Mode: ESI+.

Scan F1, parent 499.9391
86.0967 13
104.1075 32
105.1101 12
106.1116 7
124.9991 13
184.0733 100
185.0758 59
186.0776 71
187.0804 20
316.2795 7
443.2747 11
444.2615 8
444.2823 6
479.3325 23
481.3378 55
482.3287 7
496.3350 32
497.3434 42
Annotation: By mass alone: 104.1075 C5H14NO+, 86.0967 C5H12N+. RT = 97 s

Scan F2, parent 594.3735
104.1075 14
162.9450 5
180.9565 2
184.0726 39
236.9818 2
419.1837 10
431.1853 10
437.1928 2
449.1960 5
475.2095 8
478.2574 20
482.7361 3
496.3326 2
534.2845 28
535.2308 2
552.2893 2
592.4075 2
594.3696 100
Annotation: Tentatively the lipid PC 21:1;O (C29H56NO9P, [M+H]+). RT = 100 s.
Assigned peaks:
- 104.1075 C5H14NO+
- 184.0726 C5H15NO4P+
- 437.1928 C19H34O9P+
- 478.2574 C22H41NO8P+
- 594.3696 precursor

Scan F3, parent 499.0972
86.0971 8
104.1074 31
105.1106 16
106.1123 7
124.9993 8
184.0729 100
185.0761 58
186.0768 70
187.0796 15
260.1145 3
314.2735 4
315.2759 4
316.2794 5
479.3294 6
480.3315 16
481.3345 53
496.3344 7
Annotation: By mass alone: 104.1074 C5H14NO+, 86.0971 C5H12N+. RT = 99 s

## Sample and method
Source: Rattus norvegicus
Feeding state: Fast
Genotype: low capacity runner
Material: plasma
Treatment: ad libitum feeding
Method: reversed phase LC-QTOF
Time: 52 weeks of diet
Project: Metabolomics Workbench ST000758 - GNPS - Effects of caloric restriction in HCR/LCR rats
